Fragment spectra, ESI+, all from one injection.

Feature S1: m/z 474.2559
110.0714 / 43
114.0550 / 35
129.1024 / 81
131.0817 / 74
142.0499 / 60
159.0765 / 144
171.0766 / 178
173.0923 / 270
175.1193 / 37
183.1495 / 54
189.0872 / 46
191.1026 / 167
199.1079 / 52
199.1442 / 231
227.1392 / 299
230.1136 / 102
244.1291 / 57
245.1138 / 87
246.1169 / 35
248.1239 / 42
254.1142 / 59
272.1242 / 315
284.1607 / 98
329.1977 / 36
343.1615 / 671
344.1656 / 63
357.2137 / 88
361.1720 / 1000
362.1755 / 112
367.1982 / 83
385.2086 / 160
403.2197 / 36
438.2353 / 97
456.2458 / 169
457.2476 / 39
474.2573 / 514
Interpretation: Likely formula C20H35N5O8 ([M+H]+, ion C20H36N5O8+). RT = 0.6 min.
Annotated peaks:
- 110.0714: C5H8N3+
- 129.1024: C6H13N2O+
- 131.0817: C5H11N2O2+
- 142.0499: C6H8NO3+
- 159.0765: C6H11N2O3+
- 171.0766: C7H11N2O3+
- 173.0923: C7H13N2O3+
- 183.1495: C10H19N2O+
- 189.0872: C7H13N2O4+
- 191.1026: C7H15N2O4+
- 199.1079: C9H15N2O3+
- 199.1442: C10H19N2O2+
- 227.1392: C11H19N2O3+
- 230.1136: C9H16N3O4+
- 244.1291: C10H18N3O4+
- 245.1138: C10H17N2O5+
- 248.1239: C9H18N3O5+
- 254.1142: C11H16N3O4+
- 272.1242: C11H18N3O5+
- 284.1607: C13H22N3O4+
- 343.1615: C14H23N4O6+
- 357.2137: C16H29N4O5+
- 361.1720: C14H25N4O7+
- 367.1982: C17H27N4O5+
- 385.2086: C17H29N4O6+ (loss of C3H7NO2)
- 438.2353: C20H32N5O6+ (loss of 2 H2O)
- 456.2458: C20H34N5O7+ (loss of H2O)
- 474.2573: C20H36N5O8+ precursor

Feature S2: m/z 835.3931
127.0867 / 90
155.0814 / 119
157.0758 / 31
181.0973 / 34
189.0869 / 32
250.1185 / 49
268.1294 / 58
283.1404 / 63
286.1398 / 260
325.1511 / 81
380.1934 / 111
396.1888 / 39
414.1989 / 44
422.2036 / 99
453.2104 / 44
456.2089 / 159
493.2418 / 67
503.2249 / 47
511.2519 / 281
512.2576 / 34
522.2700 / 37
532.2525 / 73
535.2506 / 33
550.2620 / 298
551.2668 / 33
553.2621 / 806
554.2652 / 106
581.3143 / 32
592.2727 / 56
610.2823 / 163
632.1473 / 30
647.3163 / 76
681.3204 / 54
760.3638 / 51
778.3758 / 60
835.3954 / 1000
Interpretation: Tentative composition C36H55N10O13+. RT = 1.0 min.
Annotated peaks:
- 127.0867: C6H11N2O+
- 155.0814: C7H11N2O2+
- 181.0973: C9H13N2O2+
- 250.1185: C12H16N3O3+
- 268.1294: C12H18N3O4+
- 283.1404: C12H19N4O4+
- 286.1398: C12H20N3O5+
- 681.3204: C29H45N8O11+
- 760.3638: C34H50N9O11+ (loss of C2H5NO2)
- 778.3758: C34H52N9O12+ (loss of C2H3NO)
- 835.3954: C36H55N10O13+ precursor

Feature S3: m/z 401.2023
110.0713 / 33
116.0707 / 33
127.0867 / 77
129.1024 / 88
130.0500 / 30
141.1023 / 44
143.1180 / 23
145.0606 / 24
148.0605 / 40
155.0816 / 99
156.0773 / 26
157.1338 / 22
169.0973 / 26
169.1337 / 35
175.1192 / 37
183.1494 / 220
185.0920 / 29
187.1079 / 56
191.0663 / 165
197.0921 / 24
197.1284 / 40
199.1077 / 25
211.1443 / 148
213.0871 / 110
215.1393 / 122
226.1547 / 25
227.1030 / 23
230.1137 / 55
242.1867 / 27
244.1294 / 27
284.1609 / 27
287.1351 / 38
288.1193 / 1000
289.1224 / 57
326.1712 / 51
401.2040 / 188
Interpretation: Fragments with one fitting formula: 155.0816 C7H11N2O2+, 129.1024 C6H13N2O+, 127.0867 C6H11N2O+. Tentative formulas, best first: C17H29N4O7+ (96% of fragment height). RT = 0.7 min

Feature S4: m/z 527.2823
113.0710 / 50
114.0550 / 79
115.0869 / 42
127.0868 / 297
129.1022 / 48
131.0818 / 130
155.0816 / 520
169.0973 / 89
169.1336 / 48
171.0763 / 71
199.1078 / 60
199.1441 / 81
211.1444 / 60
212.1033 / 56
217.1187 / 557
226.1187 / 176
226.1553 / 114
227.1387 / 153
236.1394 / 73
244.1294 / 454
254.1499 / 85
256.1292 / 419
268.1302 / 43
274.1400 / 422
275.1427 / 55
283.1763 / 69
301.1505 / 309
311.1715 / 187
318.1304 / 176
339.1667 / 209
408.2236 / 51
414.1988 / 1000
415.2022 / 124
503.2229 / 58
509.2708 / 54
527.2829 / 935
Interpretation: Likely formula C23H38N6O8 ([M+H]+, ion C23H39N6O8+). This scan alone may not settle the call. RT = 1.0 min.
Annotated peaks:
- 113.0710: C5H9N2O+
- 114.0550: C5H8NO2+
- 115.0869: C5H11N2O+
- 127.0868: C6H11N2O+
- 129.1022: C6H13N2O+
- 131.0818: C5H11N2O2+
- 155.0816: C7H11N2O2+
- 169.0973: C8H13N2O2+
- 169.1336: C9H17N2O+
- 171.0763: C7H11N2O3+
- 199.1078: C9H15N2O3+
- 199.1441: C10H19N2O2+
- 211.1444: C11H19N2O2+
- 212.1033: C9H14N3O3+
- 217.1187: C9H17N2O4+
- 226.1187: C10H16N3O3+
- 226.1553: C11H20N3O2+
- 227.1387: C11H19N2O3+
- 236.1394: C12H18N3O2+
- 244.1294: C10H18N3O4+
- 254.1499: C12H20N3O3+
- 256.1292: C11H18N3O4+
- 268.1302: C12H18N3O4+
- 274.1400: C11H20N3O5+
- 301.1505: C12H21N4O5+
- 318.1304: C12H20N3O7+
- 339.1667: C15H23N4O5+
- 408.2236: C19H30N5O5+
- 414.1988: C17H28N5O7+
- 509.2708: C23H37N6O7+ (loss of H2O)
- 527.2829: C23H39N6O8+ precursor

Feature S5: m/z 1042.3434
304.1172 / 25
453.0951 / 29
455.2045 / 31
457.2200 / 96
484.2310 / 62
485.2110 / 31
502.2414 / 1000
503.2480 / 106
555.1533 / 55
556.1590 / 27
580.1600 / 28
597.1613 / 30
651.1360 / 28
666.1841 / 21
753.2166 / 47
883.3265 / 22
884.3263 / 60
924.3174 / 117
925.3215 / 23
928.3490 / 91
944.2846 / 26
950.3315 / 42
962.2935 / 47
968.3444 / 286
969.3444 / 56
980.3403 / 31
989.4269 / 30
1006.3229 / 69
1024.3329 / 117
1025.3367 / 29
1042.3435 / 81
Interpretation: Precursor loses H2O to 1024.3329, C2H2O3 to 968.3444. RT = 0.6 min

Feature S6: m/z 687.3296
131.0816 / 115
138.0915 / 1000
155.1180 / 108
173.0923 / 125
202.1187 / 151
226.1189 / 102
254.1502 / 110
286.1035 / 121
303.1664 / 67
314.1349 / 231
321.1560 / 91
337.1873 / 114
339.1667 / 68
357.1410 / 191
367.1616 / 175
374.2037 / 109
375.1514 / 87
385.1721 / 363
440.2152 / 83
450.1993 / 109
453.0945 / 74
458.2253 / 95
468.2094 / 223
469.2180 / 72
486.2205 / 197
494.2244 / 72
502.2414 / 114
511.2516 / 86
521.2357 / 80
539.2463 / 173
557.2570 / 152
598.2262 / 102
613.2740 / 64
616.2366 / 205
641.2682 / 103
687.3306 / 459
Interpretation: Fragments with one fitting formula: 173.0923 C7H13N2O3+, 155.1180 C8H15N2O+, 138.0915 C8H12NO+, 131.0816 C5H11N2O2+. Tentative formulas, best first: C27H51N4O16+ (91% of fragment height). RT = 0.6 min

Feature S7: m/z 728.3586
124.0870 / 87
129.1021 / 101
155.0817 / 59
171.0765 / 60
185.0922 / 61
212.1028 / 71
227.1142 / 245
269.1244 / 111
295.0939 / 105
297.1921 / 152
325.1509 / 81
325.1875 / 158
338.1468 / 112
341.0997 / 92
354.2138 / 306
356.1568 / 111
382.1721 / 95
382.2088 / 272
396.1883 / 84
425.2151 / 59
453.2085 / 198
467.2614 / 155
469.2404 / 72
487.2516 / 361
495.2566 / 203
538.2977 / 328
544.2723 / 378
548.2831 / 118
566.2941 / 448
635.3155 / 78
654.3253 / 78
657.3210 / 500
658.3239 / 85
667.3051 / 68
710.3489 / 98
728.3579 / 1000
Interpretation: Precursor loses H2O to 710.3489. Fragments with one fitting formula: 171.0765 C7H11N2O3+, 155.0817 C7H11N2O2+, 129.1021 C6H13N2O+, 124.0870 C6H10N3+. Tentative formulas, best first: C34H54N3O14+ (95% of fragment height); C29H54N5O16+ (100% of fragment height). RT = 1.6 min

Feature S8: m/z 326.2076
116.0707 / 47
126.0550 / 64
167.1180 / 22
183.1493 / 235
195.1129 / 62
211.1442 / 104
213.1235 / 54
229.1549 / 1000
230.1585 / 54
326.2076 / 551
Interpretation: Tentatively Pro-Pro-Ile, CCC(C)C(NC(=O)C1CCCN1C(=O)C1CCCN1)C(=O)O or a related isomer (C16H27N3O4, [M+H]+). Class: Polypeptides. RT = 1.6 min.
Annotated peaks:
- 116.0707: C5H10NO2+
- 126.0550: C6H8NO2+
- 183.1493: C10H19N2O+
- 195.1129: C10H15N2O2+
- 211.1442: C11H19N2O2+
- 213.1235: C10H17N2O3+
- 229.1549: C11H21N2O3+ (loss of C5H7NO)
- 326.2076: C16H28N3O4+ precursor
Structure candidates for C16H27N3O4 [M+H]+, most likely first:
- Pro-Ile-Pro, CCC(C)C(NC(=O)C1CCCN1)C(=O)N1CCCC1C(=O)O (0.20)
- Pro-Pro-Ile, CCC(C)C(NC(=O)C1CCCN1C(=O)C1CCCN1)C(=O)O (0.11)
- Pro-Leu-Pro, CC(C)CC(NC(=O)C1CCCN1)C(=O)N1CCCC1C(=O)O (0.08)
- Pro-Pro-Leu, CC(C)CC(NC(=O)C1CCCN1C(=O)C1CCCN1)C(=O)O (0.05)
- something else (0.56)

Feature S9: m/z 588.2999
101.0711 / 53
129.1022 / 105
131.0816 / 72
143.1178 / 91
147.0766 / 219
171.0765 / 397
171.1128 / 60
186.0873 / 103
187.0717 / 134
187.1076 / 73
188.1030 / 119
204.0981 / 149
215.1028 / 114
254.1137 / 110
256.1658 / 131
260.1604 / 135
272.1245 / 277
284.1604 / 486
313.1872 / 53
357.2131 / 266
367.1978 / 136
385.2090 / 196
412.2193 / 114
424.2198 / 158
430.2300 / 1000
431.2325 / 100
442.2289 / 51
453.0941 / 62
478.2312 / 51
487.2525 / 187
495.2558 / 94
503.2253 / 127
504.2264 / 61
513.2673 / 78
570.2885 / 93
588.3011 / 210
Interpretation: Likely formula C24H41N7O10 ([M+H]+, ion C24H42N7O10+). RT = 1.0 min.
Annotated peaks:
- 101.0711: C4H9N2O+
- 129.1022: C6H13N2O+
- 131.0816: C5H11N2O2+
- 143.1178: C7H15N2O+
- 147.0766: C5H11N2O3+
- 171.0765: C7H11N2O3+
- 171.1128: C8H15N2O2+
- 186.0873: C7H12N3O3+
- 187.0717: C7H11N2O4+
- 187.1076: C8H15N2O3+
- 188.1030: C7H14N3O3+
- 204.0981: C7H14N3O4+
- 215.1028: C9H15N2O4+
- 254.1137: C11H16N3O4+
- 256.1658: C12H22N3O3+
- 260.1604: C11H22N3O4+
- 272.1245: C11H18N3O5+
- 284.1604: C13H22N3O4+
- 385.2090: C17H29N4O6+
- 430.2300: C18H32N5O7+
- 442.2289: C19H32N5O7+
- 478.2312: C22H32N5O7+
- 487.2525: C20H35N6O8+
- 495.2558: C22H35N6O7+ (loss of C2H7NO3)
- 503.2253: C23H31N6O7+ (loss of CH11NO3)
- 513.2673: C22H37N6O8+ (loss of C2H5NO2)
- 570.2885: C24H40N7O9+ (loss of H2O)
- 588.3011: C24H42N7O10+ precursor

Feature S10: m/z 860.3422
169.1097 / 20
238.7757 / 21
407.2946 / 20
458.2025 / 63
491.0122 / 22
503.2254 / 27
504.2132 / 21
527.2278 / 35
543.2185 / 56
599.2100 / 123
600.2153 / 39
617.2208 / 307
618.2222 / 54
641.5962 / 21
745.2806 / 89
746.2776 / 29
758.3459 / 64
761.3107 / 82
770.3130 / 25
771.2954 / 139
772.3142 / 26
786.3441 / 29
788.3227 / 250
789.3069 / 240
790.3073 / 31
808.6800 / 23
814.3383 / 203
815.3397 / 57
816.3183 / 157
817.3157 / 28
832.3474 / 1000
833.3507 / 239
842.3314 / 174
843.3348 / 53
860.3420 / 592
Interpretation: Precursor loses H2O to 842.3314, CO to 832.3474, CH2O2 to 814.3383. RT = 1.1 min

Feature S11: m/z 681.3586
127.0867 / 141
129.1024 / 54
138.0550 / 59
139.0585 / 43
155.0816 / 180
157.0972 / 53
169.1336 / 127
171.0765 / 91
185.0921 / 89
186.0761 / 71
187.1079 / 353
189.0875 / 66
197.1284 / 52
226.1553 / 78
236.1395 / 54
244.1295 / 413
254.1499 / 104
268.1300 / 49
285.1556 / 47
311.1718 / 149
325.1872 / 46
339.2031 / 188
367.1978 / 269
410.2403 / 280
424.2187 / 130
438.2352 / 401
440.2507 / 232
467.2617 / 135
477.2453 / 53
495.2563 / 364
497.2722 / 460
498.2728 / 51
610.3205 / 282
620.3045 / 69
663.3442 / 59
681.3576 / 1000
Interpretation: Likely formula C30H48N8O10 ([M+H]+, ion C30H49N8O10+). RT = 1.6 min.
Annotated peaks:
- 127.0867: C6H11N2O+
- 129.1024: C6H13N2O+
- 138.0550: C7H8NO2+
- 155.0816: C7H11N2O2+
- 157.0972: C7H13N2O2+
- 169.1336: C9H17N2O+
- 171.0765: C7H11N2O3+
- 185.0921: C8H13N2O3+
- 186.0761: C8H12NO4+
- 187.1079: C8H15N2O3+
- 189.0875: C7H13N2O4+
- 197.1284: C10H17N2O2+
- 226.1553: C11H20N3O2+
- 236.1395: C12H18N3O2+
- 244.1295: C10H18N3O4+
- 254.1499: C12H20N3O3+
- 495.2563: C22H35N6O7+
- 497.2722: C22H37N6O7+
- 610.3205: C27H44N7O9+ (loss of C3H5NO)
- 620.3045: C28H42N7O9+ (loss of C2H7NO)
- 663.3442: C30H47N8O9+ (loss of H2O)
- 681.3576: C30H49N8O10+ precursor
Structure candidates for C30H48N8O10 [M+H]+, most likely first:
- CC(N)C(=O)N1CC(O)CC1C(=O)NCC(=O)N1CCCC1C(=O)NC(C(=O)NCC(=O)N1CCCC1C(=O)NC(C)C(=O)O)C(C)C (in silico) (0.13)
- something else (0.87)

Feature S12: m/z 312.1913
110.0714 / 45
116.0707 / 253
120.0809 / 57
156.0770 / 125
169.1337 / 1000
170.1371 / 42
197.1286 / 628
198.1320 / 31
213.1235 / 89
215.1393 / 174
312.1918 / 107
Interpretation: Tentatively Pro-Val-Pro, CC(C)C(NC(=O)C1CCCN1)C(=O)N1CCCC1C(=O)O or a related isomer (C15H25N3O4, [M+H]+). Class: Carboxylic acids and derivatives. RT = 0.7 min.
Annotated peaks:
- 110.0714: C5H8N3+
- 116.0707: C5H10NO2+
- 120.0809: C8H10N+
- 156.0770: C6H10N3O2+
- 169.1337: C9H17N2O+
- 197.1286: C10H17N2O2+
- 213.1235: C10H17N2O3+ (loss of C5H9NO)
- 215.1393: C10H19N2O3+ (loss of C5H7NO)
- 312.1918: C15H26N3O4+ precursor
Structure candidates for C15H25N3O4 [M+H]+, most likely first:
- Pro-Val-Pro, CC(C)C(NC(=O)C1CCCN1)C(=O)N1CCCC1C(=O)O (0.45)
- Val-pro-pro, CC(C)C(N)C(=O)N1CCCC1C(=O)N1CCCC1C(=O)O (0.11)
- something else (0.44)

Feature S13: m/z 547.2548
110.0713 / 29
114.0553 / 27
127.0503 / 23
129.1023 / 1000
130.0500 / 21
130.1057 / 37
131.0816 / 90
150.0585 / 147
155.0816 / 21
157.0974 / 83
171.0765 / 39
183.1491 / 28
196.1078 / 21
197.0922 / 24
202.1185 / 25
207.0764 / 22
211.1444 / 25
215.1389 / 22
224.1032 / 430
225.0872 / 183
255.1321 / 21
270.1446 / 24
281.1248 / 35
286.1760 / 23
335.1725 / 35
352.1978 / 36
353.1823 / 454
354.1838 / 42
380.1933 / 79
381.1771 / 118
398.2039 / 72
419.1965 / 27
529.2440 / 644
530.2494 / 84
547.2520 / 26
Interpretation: Precursor loses H2O to 529.2440. Fragments with one fitting formula: 157.0974 C7H13N2O2+, 131.0816 C5H11N2O2+, 129.1023 C6H13N2O+. Tentative formulas, best first: C22H39N6O8S+ (93% of fragment height). RT = 1.4 min

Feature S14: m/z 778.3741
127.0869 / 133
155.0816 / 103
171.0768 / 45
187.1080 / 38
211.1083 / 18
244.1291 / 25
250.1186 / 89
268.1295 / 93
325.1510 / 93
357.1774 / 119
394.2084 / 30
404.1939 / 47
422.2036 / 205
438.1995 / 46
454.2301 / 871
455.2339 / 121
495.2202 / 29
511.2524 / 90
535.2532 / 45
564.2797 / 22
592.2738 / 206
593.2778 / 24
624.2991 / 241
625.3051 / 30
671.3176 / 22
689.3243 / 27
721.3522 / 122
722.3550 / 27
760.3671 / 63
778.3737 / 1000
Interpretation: Likely formula C34H51N9O12 ([M+H]+, ion C34H52N9O12+). RT = 1.3 min.
Annotated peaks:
- 127.0869: C6H11N2O+
- 155.0816: C7H11N2O2+
- 171.0768: C7H11N2O3+
- 187.1080: C8H15N2O3+
- 250.1186: C12H16N3O3+
- 268.1295: C12H18N3O4+
- 624.2991: C27H42N7O10+
- 721.3522: C32H49N8O11+ (loss of C2H3NO)
- 778.3737: C34H52N9O12+ precursor
Structure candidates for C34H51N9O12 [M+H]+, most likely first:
- CC(NC(=O)C1CCCN1C(=O)CNC(=O)C1CC(O)CN1C(=O)C1CCCN1C(=O)CNC(=O)C1CC(O)CN1C(=O)C1CCCN1C(=O)CN)C(=O)O (in silico) (0.12)
- something else (0.88)

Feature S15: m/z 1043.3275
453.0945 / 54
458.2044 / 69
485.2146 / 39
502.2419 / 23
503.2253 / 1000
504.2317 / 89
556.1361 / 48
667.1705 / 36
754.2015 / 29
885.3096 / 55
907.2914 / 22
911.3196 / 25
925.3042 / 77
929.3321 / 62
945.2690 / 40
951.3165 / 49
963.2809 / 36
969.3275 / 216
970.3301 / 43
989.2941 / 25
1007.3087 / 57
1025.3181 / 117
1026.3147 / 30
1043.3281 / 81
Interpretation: Precursor loses H2O to 1025.3181, C2H2O3 to 969.3275. RT = 1.1 min

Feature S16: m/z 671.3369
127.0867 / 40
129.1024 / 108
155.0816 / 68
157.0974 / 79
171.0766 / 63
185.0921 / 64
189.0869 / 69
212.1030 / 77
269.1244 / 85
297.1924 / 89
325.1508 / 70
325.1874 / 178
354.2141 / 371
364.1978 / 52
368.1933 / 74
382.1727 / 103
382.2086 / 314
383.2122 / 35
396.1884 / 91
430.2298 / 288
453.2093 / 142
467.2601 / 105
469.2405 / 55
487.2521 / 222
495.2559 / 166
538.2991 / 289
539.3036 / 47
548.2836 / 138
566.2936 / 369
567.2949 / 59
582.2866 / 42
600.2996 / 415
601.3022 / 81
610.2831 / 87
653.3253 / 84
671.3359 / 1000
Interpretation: Precursor loses H2O to 653.3253. Fragments with one fitting formula: 171.0766 C7H11N2O3+, 157.0974 C7H13N2O2+, 155.0816 C7H11N2O2+, 129.1024 C6H13N2O+, 127.0867 C6H11N2O+. RT = 1.5 min

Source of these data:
Organism: Pseudomonas sp. OV286
Instrument: Q Exactive
Preparation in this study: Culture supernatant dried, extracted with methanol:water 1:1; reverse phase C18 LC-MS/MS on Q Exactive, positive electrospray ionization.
This injection: extract: methanol-water (1:1); method: C18 reverse phase, positive mode, Q Exactive; material: culture supernatant; strain: Pseudomonas sp. OV286; medium: R2A
Study: Populus trees 153 microbial isolates
MassIVE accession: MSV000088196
